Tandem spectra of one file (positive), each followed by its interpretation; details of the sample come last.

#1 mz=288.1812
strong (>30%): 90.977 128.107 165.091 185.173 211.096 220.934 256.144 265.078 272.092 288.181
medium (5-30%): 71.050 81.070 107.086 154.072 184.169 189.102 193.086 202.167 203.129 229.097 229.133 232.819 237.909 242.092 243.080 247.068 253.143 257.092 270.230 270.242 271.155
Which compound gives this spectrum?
Losses from the precursor: NH3 to 271.155, H2O + NH3 to 253.143. Fragments with one fitting formula: 107.086 C8H11+, 81.070 C6H9+, 71.050 C4H7O+. RT 9.6 min.

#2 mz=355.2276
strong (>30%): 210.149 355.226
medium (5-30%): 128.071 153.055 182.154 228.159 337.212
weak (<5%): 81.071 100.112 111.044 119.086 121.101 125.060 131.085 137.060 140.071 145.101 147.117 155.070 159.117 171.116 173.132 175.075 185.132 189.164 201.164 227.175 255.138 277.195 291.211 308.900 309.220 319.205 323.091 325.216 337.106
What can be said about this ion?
The ion is C23H31O3+. Another ion of the same compound would help confirm this. Some main peaks are unassigned, so the spectrum may be mixed. RT 9.6 min.

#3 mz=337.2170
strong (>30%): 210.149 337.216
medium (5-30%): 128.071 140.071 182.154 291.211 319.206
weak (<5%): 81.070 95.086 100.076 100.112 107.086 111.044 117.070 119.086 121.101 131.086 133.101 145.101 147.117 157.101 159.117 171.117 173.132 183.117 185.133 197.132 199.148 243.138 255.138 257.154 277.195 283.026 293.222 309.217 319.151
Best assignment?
Losses from the precursor: H2O to 319.206, CH2O2 to 291.211. Fragments with one fitting formula: 159.117 C12H15+, 145.101 C11H13+, 100.112 C6H14N+. RT 9.6 min.

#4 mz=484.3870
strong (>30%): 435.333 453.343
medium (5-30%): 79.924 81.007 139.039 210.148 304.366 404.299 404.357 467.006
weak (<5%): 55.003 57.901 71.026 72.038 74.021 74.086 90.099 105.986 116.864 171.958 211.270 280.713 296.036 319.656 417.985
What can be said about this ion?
Losses from the precursor: CH5N to 453.343. Fragments with one fitting formula: 139.039 C7H7O3+. RT 9.6 min.

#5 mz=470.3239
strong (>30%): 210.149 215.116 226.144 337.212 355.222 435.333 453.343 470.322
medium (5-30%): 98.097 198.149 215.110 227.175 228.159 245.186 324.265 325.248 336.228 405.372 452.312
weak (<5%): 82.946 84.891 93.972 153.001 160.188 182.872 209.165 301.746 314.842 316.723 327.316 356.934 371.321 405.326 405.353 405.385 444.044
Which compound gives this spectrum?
Losses from the precursor: H2O to 452.312. Fragments with one fitting formula: 98.097 C6H12N+. RT 9.7 min.

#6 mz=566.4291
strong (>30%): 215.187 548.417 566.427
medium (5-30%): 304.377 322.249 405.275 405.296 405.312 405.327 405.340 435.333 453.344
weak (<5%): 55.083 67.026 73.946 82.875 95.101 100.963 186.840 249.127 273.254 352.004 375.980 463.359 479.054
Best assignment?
Losses from the precursor: H2O to 548.417. RT 9.7 min.

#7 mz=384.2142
strong (>30%): 200.164 [C11H22NO2+] 210.149 [C12H20NO2+] 238.144 [C13H20NO3+] 256.154 [C13H22NO4+] 295.202 [C16H27N2O3+ (C2H3NO3 lost)] 309.181 [C16H25N2O4+ (C2H5NO2 lost)] 334.176 [C17H24N3O4+ (CH6O2 lost)] 341.207 [C17H29N2O5+ (HNCO lost)] 366.202 [C18H28N3O5+ (H2O lost)]
medium (5-30%): 97.040 [C4H5N2O+] 129.066 [C5H9N2O2+] 182.154 [C11H20NO+] 192.138 [C12H18NO+] 212.164 [C12H22NO2+] 218.195 226.180 [C13H24NO2+] 234.149 [C14H20NO2+] 245.165 [C15H21N2O+] 246.149 [C15H20NO2+] 258.170 [C13H24NO4+] 261.160 [C15H21N2O2+] 263.175 [C15H23N2O2+] 264.159 [C15H22NO3+] 273.159 [C16H21N2O2+] 279.170 [C15H23N2O3+] 289.154 [C16H21N2O3+ (C2H9NO3 lost)] 290.186 [C16H24N3O2+ (C2H6O4 lost)] 291.170 [C16H23N2O3+ (C2H7NO3 lost)] 306.181 [C16H24N3O3+ (C2H6O3 lost)] 308.196 [C16H26N3O3+ (C2H4O3 lost)] 320.197 [C17H26N3O3+ (CH2O2 + H2O lost)] 323.196 [C17H27N2O4+ (CH3NO2 lost)] 324.192 [C16H26N3O4+ (C2H4O2 lost)] 352.186 [C17H26N3O5+ (CH4O lost)] 367.186 [C18H27N2O6+ (NH3 lost)] 384.212 [C18H30N3O6+ precursor]
What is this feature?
Ion formula probably C18H30N3O6+. Estimated probability 0.57. RT 9.7 min.

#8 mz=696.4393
strong (>30%): 89.060 [C4H9O2+] 133.086 [C6H13O3+] 215.956
medium (5-30%): 87.045 [C4H7O2+] 131.070 [C6H11O3+] 177.112 [C8H17O4+] 215.950 660.488 678.499
weak (<5%): 63.936 75.885 76.106 100.046 214.193 267.074 397.823 405.663 405.676 409.862 464.320 499.061 532.183 536.777 565.821 567.526 674.352
Annotation?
Ion formula probably C30H66NO16+. The call may need more than this one scan. Estimated probability 0.57. RT 9.7 min.
Structure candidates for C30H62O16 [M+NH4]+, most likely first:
- HO-PEG15-OH, OCCOCCOCCOCCOCCOCCOCCOCCOCCOCCOCCOCCOCCOCCOCCO 0.24
- other 0.76

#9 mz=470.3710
strong (>30%): 210.149 [C12H20NO2+] 215.875 453.343 [C24H45N4O4+ (NH3 lost)]
medium (5-30%): 215.882 226.144 [C12H20NO3+] 228.159 [C12H22NO3+] 325.248 [C18H33N2O3+] 337.212 355.222 435.333 [C24H43N4O3+ (H2O + NH3 lost)] 452.311
weak (<5%): 52.001 70.095 98.097 [C6H12N+] 196.839 209.165 227.175 245.186 336.228 342.274 356.420 405.272 405.301 405.320 405.376 405.390 425.194 428.139 453.295
Identity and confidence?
Ion C24H48N5O4+, likely [M+NH4]+ of C24H44N4O4; structure open. A better scan would help confirm this. Estimated probability 0.80. RT 9.7 min.
Structure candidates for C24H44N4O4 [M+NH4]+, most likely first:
- O=C1CCCCC(=O)NCCCCCCNC(=O)CCCCC(=O)NCCCCCCN1 0.18
- O=C1CCCCCNC(=O)CCCCCNC(=O)CCCCCNC(=O)CCCCCN1 0.09
- other 0.73

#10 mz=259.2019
strong (>30%): 259.201 [C13H27N2O3+ precursor]
medium (5-30%): 100.112 [C6H14N+] 194.941 209.165 [C12H21N2O+ (CH6O2 lost)] 212.951 217.957 227.175 [C12H23N2O2+ (CH4O lost)]
weak (<5%): 117.139 [C6H17N2+] 143.070 [C7H11O3+] 176.930 200.092 210.149 [C12H20NO2+ (CH7NO lost)] 211.108 215.907 229.118 235.967 242.175
What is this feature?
Ion formula probably C13H27N2O3+. The call may need more than this one scan. Estimated probability 0.68. RT 9.7 min.
Structure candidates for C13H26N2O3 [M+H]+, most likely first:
- 7-(6-aminohexylamino)-7-oxoheptanoic acid, NCCCCCCNC(=O)CCCCCC(=O)O 0.24
- methyl 6-(6-aminohexylamino)-6-oxohexanoate, COC(=O)CCCCC(=O)NCCCCCCN 0.04
- other 0.72

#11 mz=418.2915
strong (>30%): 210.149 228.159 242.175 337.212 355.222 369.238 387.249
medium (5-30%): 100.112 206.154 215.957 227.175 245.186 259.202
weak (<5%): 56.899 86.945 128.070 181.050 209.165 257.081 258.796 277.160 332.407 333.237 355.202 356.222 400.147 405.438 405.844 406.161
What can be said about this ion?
Tentative formulas, best first: C20H40N3O6+, score 0.46. Losses from the precursor: CH5N to 387.249. Fragments with one fitting formula: 100.112 C6H14N+. RT 9.7 min.

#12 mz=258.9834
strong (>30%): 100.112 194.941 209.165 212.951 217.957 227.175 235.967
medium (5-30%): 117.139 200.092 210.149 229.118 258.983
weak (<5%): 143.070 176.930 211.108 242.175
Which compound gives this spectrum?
Likely inorganic or metal-containing ion. A better scan would help confirm this. Estimated probability 0.78. RT 9.7 min.

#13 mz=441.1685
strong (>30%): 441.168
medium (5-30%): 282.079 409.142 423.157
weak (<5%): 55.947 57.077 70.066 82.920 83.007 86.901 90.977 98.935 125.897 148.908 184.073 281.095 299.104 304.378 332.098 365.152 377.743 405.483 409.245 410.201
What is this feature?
Tentative formulas, best first: C20H29N2O7S+, score 0.09. Losses from the precursor: H2O to 423.157, CH4O to 409.142. Fragments with one fitting formula: 70.066 C4H8N+. RT 9.8 min.

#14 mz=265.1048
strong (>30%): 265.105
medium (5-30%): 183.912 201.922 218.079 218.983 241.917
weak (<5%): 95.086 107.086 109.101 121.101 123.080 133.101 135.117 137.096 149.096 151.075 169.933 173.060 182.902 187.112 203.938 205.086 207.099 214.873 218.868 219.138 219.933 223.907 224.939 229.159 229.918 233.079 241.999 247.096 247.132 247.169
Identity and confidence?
Losses from the precursor: CH4O to 233.079. Fragments with one fitting formula: 135.117 C10H15+, 133.101 C10H13+, 121.101 C9H13+, 109.101 C8H13+, 107.086 C8H11+, 95.086 C7H11+. RT 9.8 min.

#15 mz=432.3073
strong (>30%): 210.149 [C12H20NO2+] 228.159 [C12H22NO3+] 242.175 [C13H24NO3+] 337.212 [C18H29N2O4+ (C3H13NO2 lost)] 355.223 [C18H31N2O5+ (C3H11NO lost)] 369.238 [C19H33N2O5+ (C2H9NO lost)] 387.249 [C19H35N2O6+ (C2H7N lost)]
medium (5-30%): 100.112 [C6H14N+] 215.880 215.889 227.175 [C12H23N2O2+] 245.186 [C12H25N2O3+] 259.202 [C13H27N2O3+]
weak (<5%): 58.032 83.936 89.060 123.844 137.925 139.162 139.925 166.820 170.935 180.838 209.165 [C12H21N2O+] 215.866 215.874 215.897 231.273 240.757 288.952 320.842 335.864 407.456 407.474
What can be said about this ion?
Ion formula probably C21H42N3O6+. Estimated probability 0.71. RT 9.8 min.

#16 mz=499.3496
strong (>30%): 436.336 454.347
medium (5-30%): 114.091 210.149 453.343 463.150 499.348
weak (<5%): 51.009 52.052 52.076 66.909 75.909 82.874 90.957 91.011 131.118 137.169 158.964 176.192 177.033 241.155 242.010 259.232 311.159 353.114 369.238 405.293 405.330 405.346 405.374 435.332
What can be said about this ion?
Losses from the precursor: CH2O2 to 453.343. Fragments with one fitting formula: 114.091 C6H12NO+. RT 9.8 min.

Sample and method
Organism: Euploea core
MS platform: Q Exactive
Study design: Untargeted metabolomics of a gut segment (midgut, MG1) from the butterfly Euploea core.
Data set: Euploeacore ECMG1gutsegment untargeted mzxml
Tags: euploea core
Repository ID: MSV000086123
